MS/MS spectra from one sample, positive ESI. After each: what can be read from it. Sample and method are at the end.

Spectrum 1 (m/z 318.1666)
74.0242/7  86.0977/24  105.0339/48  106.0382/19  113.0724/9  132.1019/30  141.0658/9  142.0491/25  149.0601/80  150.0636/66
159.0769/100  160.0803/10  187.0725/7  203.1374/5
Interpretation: Fragments with one fitting formula: 113.0724 C5H9N2O+, 86.0977 C5H12N+, 74.0242 C2H4NO2+. Often a marker: 86.0977 (leucine or isoleucine immonium); isomers are possible. Retention time: 64 s.

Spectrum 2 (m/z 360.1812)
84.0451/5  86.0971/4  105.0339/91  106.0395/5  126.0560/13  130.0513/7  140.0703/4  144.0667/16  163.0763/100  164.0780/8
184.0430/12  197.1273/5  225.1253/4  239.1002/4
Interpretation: [M+NH4]+ of C20H22O5; best candidate, uncertain: Di(propylene glycol) dibenzoate, CC(COCC(C)OC(=O)c1ccccc1)OC(=O)c1ccccc1. Class: Benzene and substituted derivatives. (p = 0.60). Retention time: 70 s.
Structure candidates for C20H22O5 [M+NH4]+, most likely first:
- Di(propylene glycol) dibenzoate, CC(COCC(C)OC(=O)c1ccccc1)OC(=O)c1ccccc1: 60%
- 2-(2-benzoyloxypropoxy)propyl benzoate, CC(COC(=O)c1ccccc1)OCC(C)OC(=O)c1ccccc1: 14%
- 2-(1-benzoyloxypropan-2-yloxy)propyl benzoate, CC(COC(=O)c1ccccc1)OC(C)COC(=O)c1ccccc1: 6%
- 3-(3-benzoyloxypropoxy)propyl benzoate, O=C(OCCCOCCCOC(=O)c1ccccc1)c1ccccc1: 4%
- something else: 16%
Peaks:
- 105.0339 C7H5O+
- 163.0763 C10H11O2+ (C10H15NO3 lost)

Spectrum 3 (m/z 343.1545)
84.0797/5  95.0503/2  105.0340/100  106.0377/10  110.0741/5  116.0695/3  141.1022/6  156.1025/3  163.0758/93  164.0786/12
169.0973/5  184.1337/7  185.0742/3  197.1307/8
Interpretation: [M+H]+ of C20H22O5; a weak lead is Di(propylene glycol) dibenzoate, CC(COCC(C)OC(=O)c1ccccc1)OC(=O)c1ccccc1 or something close to it. A better scan would help confirm this. (p = 0.70). Retention time: 71 s.
Structure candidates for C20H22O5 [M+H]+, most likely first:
- Di(propylene glycol) dibenzoate, CC(COCC(C)OC(=O)c1ccccc1)OC(=O)c1ccccc1: 44%
- 3-(3-benzoyloxypropoxy)propyl benzoate, O=C(OCCCOCCCOC(=O)c1ccccc1)c1ccccc1: 20%
- 2-(2-benzoyloxypropoxy)propyl benzoate, CC(COC(=O)c1ccccc1)OCC(C)OC(=O)c1ccccc1: 12%
- 3-(2-benzoyloxypropoxy)propyl benzoate, CC(COCCCOC(=O)c1ccccc1)OC(=O)c1ccccc1: 9%
- something else: 15%
Peaks:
- 105.0340 C7H5O+
- 163.0758 C10H11O2+ (C10H12O3 lost)

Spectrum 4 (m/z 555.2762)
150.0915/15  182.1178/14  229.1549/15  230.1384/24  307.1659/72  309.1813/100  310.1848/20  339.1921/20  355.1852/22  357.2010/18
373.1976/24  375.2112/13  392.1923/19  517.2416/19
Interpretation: Candidate ion formulas, none certain: C30H39N2O8+ 0.10; C27H43N2O8S+ 0.09. Losses from the precursor: C6H12O6 to 375.2112. Retention time: 72 s.

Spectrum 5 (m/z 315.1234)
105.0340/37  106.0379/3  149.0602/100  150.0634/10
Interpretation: [M+H]+ of C18H18O5, probably Diethylene glycol dibenzoate, O=C(OCCOCCOC(=O)c1ccccc1)c1ccccc1. A better scan would help confirm this. (p = 0.83). Retention time: 74 s.
Structure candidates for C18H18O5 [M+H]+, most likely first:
- Diethylene glycol dibenzoate, O=C(OCCOCCOC(=O)c1ccccc1)c1ccccc1: 83%
- something else: 17%
Peaks:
- 105.0340 C7H5O+ benzoyl
- 149.0602 C9H9O2+ (C9H10O3 lost)

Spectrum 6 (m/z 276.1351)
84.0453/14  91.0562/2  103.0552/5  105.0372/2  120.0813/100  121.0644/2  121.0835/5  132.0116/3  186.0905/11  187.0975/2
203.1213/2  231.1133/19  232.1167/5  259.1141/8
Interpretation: [M+H]+ of C14H17N3O3; a weak lead is Cyclo(S-Phe-S-Gln), NC(=O)CCC1NC(=O)C(Cc2ccccc2)NC1=O or something close to it. Class: Carboxylic acids and derivatives. (p = 0.66). Retention time: 76 s.
Structure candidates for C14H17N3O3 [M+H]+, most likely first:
- Cyclo(S-Phe-S-Gln), NC(=O)CCC1NC(=O)C(Cc2ccccc2)NC1=O: 66%
- something else: 34%
Peaks:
- 84.0453 C4H6NO+ (C10H12N2O2 lost)
- 103.0552 C8H7+ (C6H11N3O3 lost)
- 120.0813 C8H10N+ (C6H8N2O3 lost)
- 231.1133 C13H15N2O2+ (CH3NO lost)

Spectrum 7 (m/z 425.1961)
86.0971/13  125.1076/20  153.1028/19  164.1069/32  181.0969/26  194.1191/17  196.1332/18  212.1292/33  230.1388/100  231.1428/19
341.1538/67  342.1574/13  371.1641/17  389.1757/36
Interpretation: Ion C17H33N2O8S+, likely [M+H]+ of C17H32N2O8S; structure open. Class: Carboxylic acids and derivatives. A better scan would help confirm this. (p = 0.87). Retention time: 78 s.
Structure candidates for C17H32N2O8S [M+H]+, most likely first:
- CSCCC(NC(=O)C(CC(C)C)NCC(=O)C(O)C(O)C(O)CO)C(=O)O (in silico): 8%
- CCC(C)C(NCC(=O)C(O)C(O)C(O)CO)C(=O)NC(CCSC)C(=O)O (in silico): 3%
- something else: 89%
Peaks:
- 86.0971 C5H12N+
- 125.1076 C7H13N2+
- 153.1028 C8H13N2O+
- 164.1069 C10H14NO+
- 181.0969 C9H13N2O2+
- 194.1191 C11H16NO2+
- 196.1332 C11H18NO2+
- 212.1292 C11H18NO3+
- 230.1388 C11H20NO4+ (C6H13NO4S lost)
- 341.1538 C16H25N2O4S+ (CH8O4 lost)
- 371.1641 C17H27N2O5S+ (3 H2O lost)
- 389.1757 C17H29N2O6S+ (2 H2O lost)

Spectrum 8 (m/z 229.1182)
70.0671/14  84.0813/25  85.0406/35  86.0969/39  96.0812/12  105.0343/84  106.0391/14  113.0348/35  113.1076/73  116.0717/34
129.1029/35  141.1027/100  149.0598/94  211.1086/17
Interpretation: Ion formula probably C10H17N2O4+. (p = 0.56). Retention time: 79 s.
Peaks:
- 70.0671 C4H8N+ (C6H9NO4 lost)
- 84.0813 C5H10N+ (C5H7NO4 lost)
- 85.0406 C3H5N2O+ (C7H12O3 lost)
- 86.0969 C5H12N+ (C5H5NO4 lost)
- 96.0812 C6H10N+ (C4H7NO4 lost)
- 105.0343 C7H5O+ (C3H12N2O3 lost)
- 113.0348 C4H5N2O2+ (C6H12O2 lost)
- 113.1076 C6H13N2+ (C4H4O4 lost)
- 116.0717 C5H10NO2+ (C5H7NO2 lost)
- 129.1029 C6H13N2O+ (C4H4O3 lost)
- 141.1027 C7H13N2O+ (C3H4O3 lost)
- 149.0598 C9H9O2+ (CH8N2O2 lost)
- 211.1086 C10H15N2O3+ (H2O lost)

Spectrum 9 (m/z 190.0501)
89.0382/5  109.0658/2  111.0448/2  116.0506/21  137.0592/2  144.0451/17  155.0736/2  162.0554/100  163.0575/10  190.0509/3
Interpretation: [M+H]+ of C10H7NO3, probably Kynurenic acid, O=C(O)c1cc(=O)c2ccccc2[nH]1. (p = 0.79). Retention time: 81 s.
Structure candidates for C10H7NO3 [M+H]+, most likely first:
- Kynurenic acid, O=C(O)c1cc(=O)c2ccccc2[nH]1: 79%
- 8-hydroxy-2-quinolinecarboxylic acid, O=C(O)c1ccc2cccc(O)c2n1: 5%
- something else: 16%
Peaks:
- 89.0382 C7H5+ (C3H3NO3 lost)
- 116.0506 C8H6N+ (C2H2O3 lost)
- 144.0451 C9H6NO+ (CH2O2 lost)
- 162.0554 C9H8NO2+ (CO lost)
- 190.0509 C10H8NO3+ precursor

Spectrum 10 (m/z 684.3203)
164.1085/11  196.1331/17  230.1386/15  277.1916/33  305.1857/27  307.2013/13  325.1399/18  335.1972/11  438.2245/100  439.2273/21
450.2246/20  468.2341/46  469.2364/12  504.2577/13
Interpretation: Candidate ion formulas, none certain: C33H51NO12P+ 0.39; C40H46NO9+ 0.25; C33H50NO14+ 0.16. Losses from the precursor: C6H12O6 to 504.2577. Retention time: 83 s.

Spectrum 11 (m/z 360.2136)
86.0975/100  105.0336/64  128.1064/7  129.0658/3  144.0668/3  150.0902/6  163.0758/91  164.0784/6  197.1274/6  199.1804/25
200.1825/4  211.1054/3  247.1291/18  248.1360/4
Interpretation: Candidate ion formulas, none certain: C16H30N3O6+ 0.12. Fragments with one fitting formula: 86.0975 C5H12N+. Often a marker: 86.0975 (leucine or isoleucine immonium); isomers are possible. Retention time: 88 s.

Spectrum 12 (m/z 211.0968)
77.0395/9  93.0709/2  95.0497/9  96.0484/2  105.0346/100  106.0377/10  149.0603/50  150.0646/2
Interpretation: [M+H]+ of C11H14O4, probably 2-(2-Hydroxyethoxy)ethyl benzoate, O=C(OCCOCCO)c1ccccc1. Class: Benzene and substituted derivatives. (p = 0.75). Retention time: 93 s.
Structure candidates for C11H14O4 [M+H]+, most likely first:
- 2-(2-Hydroxyethoxy)ethyl benzoate, O=C(OCCOCCO)c1ccccc1: 75%
- something else: 25%
Peaks:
- 77.0395 C6H5+ phenyl
- 95.0497 C6H7O+ (C5H8O3 lost)
- 105.0346 C7H5O+ benzoyl
- 149.0603 C9H9O2+ (C2H6O2 lost)

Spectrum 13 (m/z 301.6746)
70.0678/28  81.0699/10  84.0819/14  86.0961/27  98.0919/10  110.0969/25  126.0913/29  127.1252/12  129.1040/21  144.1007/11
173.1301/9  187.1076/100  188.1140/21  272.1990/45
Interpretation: Fragments with one fitting formula: 86.0961 C5H12N+, 84.0819 C5H10N+. Often a marker: 86.0961 (leucine or isoleucine immonium); isomers are possible. Retention time: 95 s.

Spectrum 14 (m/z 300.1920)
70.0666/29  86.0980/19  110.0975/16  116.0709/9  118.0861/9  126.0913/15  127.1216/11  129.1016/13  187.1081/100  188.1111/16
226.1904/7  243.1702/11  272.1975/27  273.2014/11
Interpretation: Ion C14H26N3O4+, likely [M+H]+ of C14H25N3O4; structure open. A better scan would help confirm this. (p = 0.92). Retention time: 95 s.
Peaks:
- 70.0666 C4H8N+
- 86.0980 C5H12N+
- 110.0975 C7H12N+ (C7H14N2O4 lost)
- 116.0709 C5H10NO2+ (C9H16N2O2 lost)
- 118.0861 C5H12NO2+ (C9H14N2O2 lost)
- 126.0913 C7H12NO+ (C7H14N2O3 lost)
- 129.1016 C6H13N2O+ (C8H13NO3 lost)
- 187.1081 C8H15N2O3+ (C6H11NO lost)
- 226.1904 C12H24N3O+ (C2H2O3 lost)
- 243.1702 C12H23N2O3+ (C2H3NO lost)
- 272.1975 C13H26N3O3+ (CO lost)

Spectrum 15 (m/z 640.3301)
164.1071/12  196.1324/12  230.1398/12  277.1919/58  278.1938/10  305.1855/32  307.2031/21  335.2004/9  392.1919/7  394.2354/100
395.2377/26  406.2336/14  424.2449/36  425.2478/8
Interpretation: Candidate ion formulas, none certain: C39H46NO7+ 0.51. Assuming C39H46NO7+: fragments: 392.1919 C24H26NO4+, 335.2004 C23H27O2+, 230.1398 C11H20NO4+, 196.1324 C11H18NO2+, 164.1071 C10H14NO+. Retention time: 95 s.

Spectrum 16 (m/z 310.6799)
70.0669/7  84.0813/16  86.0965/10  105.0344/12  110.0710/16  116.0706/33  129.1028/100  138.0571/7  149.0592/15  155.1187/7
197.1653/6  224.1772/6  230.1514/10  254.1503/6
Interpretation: Fragments with one fitting formula: 86.0965 C5H12N+, 84.0813 C5H10N+, 70.0669 C4H8N+. Often a marker: 84.0813 (lysine or pipecolate immonium); isomers are possible. Retention time: 96 s.

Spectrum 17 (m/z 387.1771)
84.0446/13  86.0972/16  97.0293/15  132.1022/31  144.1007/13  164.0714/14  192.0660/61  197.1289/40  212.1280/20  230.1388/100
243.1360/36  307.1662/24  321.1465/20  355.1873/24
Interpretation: Candidate ion formulas, none certain: C17H27N2O8+ 0.10. Fragments with one fitting formula: 86.0972 C5H12N+. Often a marker: 86.0972 (leucine or isoleucine immonium); isomers are possible. Retention time: 101 s.

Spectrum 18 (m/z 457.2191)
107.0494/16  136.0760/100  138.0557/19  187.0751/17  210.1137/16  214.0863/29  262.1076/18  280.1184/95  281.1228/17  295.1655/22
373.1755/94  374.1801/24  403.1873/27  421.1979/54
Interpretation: Ion C21H33N2O9+, likely [M+H]+ of C21H32N2O9; structure open. Class: Carboxylic acids and derivatives. (p = 0.90). Retention time: 103 s.
Peaks:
- 107.0494 C7H7O+
- 136.0760 C8H10NO+
- 138.0557 C7H8NO2+
- 187.0751 C12H11O2+
- 210.1137 C11H16NO3+
- 214.0863 C13H12NO2+
- 262.1076 C14H16NO4+ (C7H17NO5 lost)
- 280.1184 C14H18NO5+ (C7H15NO4 lost)
- 295.1655 C15H23N2O4+ (C6H10O5 lost)
- 373.1755 C20H25N2O5+ (CH8O4 lost)
- 403.1873 C21H27N2O6+ (3 H2O lost)
- 421.1979 C21H29N2O7+ (2 H2O lost)

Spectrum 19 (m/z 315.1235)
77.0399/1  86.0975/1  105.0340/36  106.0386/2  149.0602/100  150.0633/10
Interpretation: [M+H]+ of C18H18O5; best candidate, uncertain: Diethylene glycol dibenzoate, O=C(OCCOCCOC(=O)c1ccccc1)c1ccccc1. (p = 0.56). Retention time: 105 s.
Structure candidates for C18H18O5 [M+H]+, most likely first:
- Diethylene glycol dibenzoate, O=C(OCCOCCOC(=O)c1ccccc1)c1ccccc1: 56%
- something else: 44%
Peaks:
- 105.0340 C7H5O+
- 149.0602 C9H9O2+ (C9H10O3 lost)

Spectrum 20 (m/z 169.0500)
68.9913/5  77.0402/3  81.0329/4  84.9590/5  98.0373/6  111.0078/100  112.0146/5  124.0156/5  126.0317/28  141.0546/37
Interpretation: [M+H]+ of C8H8O4; best candidate, uncertain: 2,6-Dimethoxyquinone, COC1=CC(=O)C=C(OC)C1=O. Class: Organooxygen compounds. (p = 0.60). Retention time: 107 s.
Structure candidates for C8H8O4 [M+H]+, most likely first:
- 2,6-Dimethoxyquinone, COC1=CC(=O)C=C(OC)C1=O: 60%
- 2,5-Dimethoxy-1,4-benzoquinone, COC1=CC(=O)C(OC)=CC1=O: 14%
- 4,5-dimethoxycyclohexa-3,5-diene-1,2-dione, COC1=CC(=O)C(=O)C=C1OC: 5%
- 3,5-dimethoxycyclohexa-3,5-diene-1,2-dione, COC1=CC(=O)C(=O)C(OC)=C1: 4%
- something else: 17%
Peaks:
- 81.0329 C5H5O+ (C3H4O3 lost)
- 111.0078 C5H3O3+ (C3H6O lost)
- 141.0546 C7H9O3+ (CO lost)

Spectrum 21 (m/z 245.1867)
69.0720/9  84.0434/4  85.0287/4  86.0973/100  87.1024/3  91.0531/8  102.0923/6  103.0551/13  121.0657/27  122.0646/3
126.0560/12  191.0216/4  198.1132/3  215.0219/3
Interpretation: Ion C12H25N2O3+, likely [M+H]+ of C12H24N2O3; structure open. Class: Carboxylic acids and derivatives. (p = 0.82). Retention time: 108 s.
Peaks:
- 69.0720 C5H9+ (C7H16N2O3 lost)
- 86.0973 C5H12N+ (C7H13NO3 lost)
- 91.0531 C7H7+ (C5H18N2O3 lost)
- 102.0923 C5H12NO+ (C7H13NO2 lost)
- 103.0551 C8H7+ (C4H18N2O3 lost)
- 121.0657 C8H9O+ (C4H16N2O2 lost)
- 126.0560 C6H8NO2+ (C6H17NO lost)

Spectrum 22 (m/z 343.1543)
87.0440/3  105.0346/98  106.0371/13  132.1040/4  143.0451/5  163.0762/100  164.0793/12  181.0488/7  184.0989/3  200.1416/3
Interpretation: [M+H]+ of C20H22O5; best candidate, uncertain: Di(propylene glycol) dibenzoate, CC(COCC(C)OC(=O)c1ccccc1)OC(=O)c1ccccc1. Class: Benzene and substituted derivatives. (p = 0.60). Retention time: 108 s.
Structure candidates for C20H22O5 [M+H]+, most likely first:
- Di(propylene glycol) dibenzoate, CC(COCC(C)OC(=O)c1ccccc1)OC(=O)c1ccccc1: 60%
- 2-(2-benzoyloxypropoxy)propyl benzoate, CC(COC(=O)c1ccccc1)OCC(C)OC(=O)c1ccccc1: 11%
- 3-(3-benzoyloxypropoxy)propyl benzoate, O=C(OCCCOCCCOC(=O)c1ccccc1)c1ccccc1: 10%
- 2-(1-benzoyloxypropan-2-yloxy)propyl benzoate, CC(COC(=O)c1ccccc1)OC(C)COC(=O)c1ccccc1: 9%
- something else: 10%
Peaks:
- 105.0346 C7H5O+
- 163.0762 C10H11O2+ (C10H12O3 lost)
- 181.0488 C9H9O4+ (C11H14O lost)

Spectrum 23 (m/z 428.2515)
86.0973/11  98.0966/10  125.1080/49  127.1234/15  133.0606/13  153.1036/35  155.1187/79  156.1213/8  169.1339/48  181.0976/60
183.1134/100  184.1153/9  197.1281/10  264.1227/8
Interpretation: Ion C19H34N5O6+, likely [M+H]+ of C19H33N5O6; structure open. Class: Carboxylic acids and derivatives. (p = 0.85). Retention time: 109 s.
Peaks:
- 86.0973 C5H12N+
- 98.0966 C6H12N+
- 125.1080 C7H13N2+
- 127.1234 C7H15N2+
- 133.0606 C4H9N2O3+
- 153.1036 C8H13N2O+
- 155.1187 C8H15N2O+
- 169.1339 C9H17N2O+
- 181.0976 C9H13N2O2+
- 183.1134 C9H15N2O2+

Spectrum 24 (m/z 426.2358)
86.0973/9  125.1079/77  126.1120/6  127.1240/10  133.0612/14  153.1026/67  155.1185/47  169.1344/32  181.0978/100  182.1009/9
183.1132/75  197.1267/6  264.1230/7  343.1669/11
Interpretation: Fragments with one fitting formula: 127.1240 C7H15N2+, 86.0973 C5H12N+. Retention time: 111 s.

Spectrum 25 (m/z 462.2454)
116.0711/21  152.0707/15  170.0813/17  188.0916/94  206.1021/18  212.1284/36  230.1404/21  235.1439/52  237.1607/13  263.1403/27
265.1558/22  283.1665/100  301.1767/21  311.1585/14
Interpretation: Ion C20H36N3O9+, likely [M+H]+ of C20H35N3O9; structure open. (p = 0.86). Retention time: 113 s.
Structure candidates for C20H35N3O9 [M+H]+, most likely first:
- CC(C)CC(NC(=O)C(C)NCC(=O)C(O)C(O)C(O)CO)C(=O)N1CCCC1C(=O)O (in silico): 7%
- CCC(C)C(NC(=O)C(C)NCC(=O)C(O)C(O)C(O)CO)C(=O)N1CCCC1C(=O)O (in silico): 5%
- something else: 88%
Peaks:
- 116.0711 C5H10NO2+
- 152.0707 C8H10NO2+
- 170.0813 C8H12NO3+
- 188.0916 C8H14NO4+
- 206.1021 C8H16NO5+
- 212.1284 C11H18NO3+
- 230.1404 C11H20NO4+
- 235.1439 C13H19N2O2+
- 237.1607 C13H21N2O2+
- 265.1558 C14H21N2O3+ (C6H15NO6 lost)
- 283.1665 C14H23N2O4+ (C6H13NO5 lost)
- 301.1767 C14H25N2O5+ (C6H11NO4 lost)

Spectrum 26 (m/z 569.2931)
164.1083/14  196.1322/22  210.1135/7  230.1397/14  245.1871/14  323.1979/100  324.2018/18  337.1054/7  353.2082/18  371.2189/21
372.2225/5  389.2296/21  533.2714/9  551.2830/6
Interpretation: Candidate ion formulas, none certain: C24H45N2O13+ 0.19. Losses from the precursor: C6H12O6 to 389.2296, C12H20O10 to 245.1871. Retention time: 115 s.

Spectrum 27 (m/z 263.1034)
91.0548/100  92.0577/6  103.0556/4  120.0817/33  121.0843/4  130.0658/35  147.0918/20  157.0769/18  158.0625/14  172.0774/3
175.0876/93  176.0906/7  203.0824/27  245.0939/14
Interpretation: Likely O=C(O)CC1NC(=O)C(Cc2ccccc2)NC1=O or a close isomer (C13H14N2O4, [M+H]+). Class: Carboxylic acids and derivatives. (p = 0.71). Retention time: 116 s.
Structure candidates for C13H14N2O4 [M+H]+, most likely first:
- O=C(O)CC1NC(=O)C(Cc2ccccc2)NC1=O: 71%
- 6-amino-3-benzyl-1,4-oxazocane-2,5,8-trione, NC1CC(=O)OC(=O)C(Cc2ccccc2)NC1=O: 4%
- something else: 25%
Peaks:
- 91.0548 C7H7+ (C6H8N2O4 lost)
- 103.0556 C8H7+ (C5H8N2O4 lost)
- 120.0817 C8H10N+ (C5H5NO4 lost)
- 130.0658 C9H8N+ (C4H7NO4 lost)
- 147.0918 C9H11N2+ (C4H4O4 lost)
- 157.0769 C10H9N2+ (C3H6O4 lost)
- 158.0625 C10H8NO+ (C3H7NO3 lost)
- 175.0876 C10H11N2O+ (C3H4O3 lost)
- 203.0824 C11H11N2O2+ (C2H4O2 lost)
- 245.0939 C13H13N2O3+ (H2O lost)

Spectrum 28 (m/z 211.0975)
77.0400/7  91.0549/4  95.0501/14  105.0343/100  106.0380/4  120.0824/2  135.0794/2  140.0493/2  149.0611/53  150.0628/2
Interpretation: [M+H]+ of C11H14O4, probably 2-(2-Hydroxyethoxy)ethyl benzoate, O=C(OCCOCCO)c1ccccc1. Class: Benzene and substituted derivatives. (p = 0.74). Retention time: 117 s.
Structure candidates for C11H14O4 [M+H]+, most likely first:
- 2-(2-Hydroxyethoxy)ethyl benzoate, O=C(OCCOCCO)c1ccccc1: 74%
- something else: 26%
Peaks:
- 77.0400 C6H5+ phenyl
- 95.0501 C6H7O+ (C5H8O3 lost)
- 105.0343 C7H5O+ benzoyl
- 149.0611 C9H9O2+ (C2H6O2 lost)

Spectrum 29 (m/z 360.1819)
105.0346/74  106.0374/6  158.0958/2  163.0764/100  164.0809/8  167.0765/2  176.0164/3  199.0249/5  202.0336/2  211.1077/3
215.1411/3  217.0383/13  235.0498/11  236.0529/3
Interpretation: [M+NH4]+ of C20H22O5; best candidate, uncertain: Di(propylene glycol) dibenzoate, CC(COCC(C)OC(=O)c1ccccc1)OC(=O)c1ccccc1. Class: Benzene and substituted derivatives. (p = 0.61). Retention time: 119 s.
Structure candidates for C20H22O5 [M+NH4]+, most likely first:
- Di(propylene glycol) dibenzoate, CC(COCC(C)OC(=O)c1ccccc1)OC(=O)c1ccccc1: 61%
- 2-(2-benzoyloxypropoxy)propyl benzoate, CC(COC(=O)c1ccccc1)OCC(C)OC(=O)c1ccccc1: 14%
- 2-(1-benzoyloxypropan-2-yloxy)propyl benzoate, CC(COC(=O)c1ccccc1)OC(C)COC(=O)c1ccccc1: 6%
- 3-(3-benzoyloxypropoxy)propyl benzoate, O=C(OCCCOCCCOC(=O)c1ccccc1)c1ccccc1: 4%
- something else: 15%
Peaks:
- 105.0346 C7H5O+
- 163.0764 C10H11O2+ (C10H15NO3 lost)

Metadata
Species: Homo sapiens
Instrument: maXis
Preparation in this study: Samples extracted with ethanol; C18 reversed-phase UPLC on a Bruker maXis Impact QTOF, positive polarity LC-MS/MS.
Clinical group: healthy late preterm infant
Material: feces
Method: C18 RP-UPLC maXis Impact positive mode
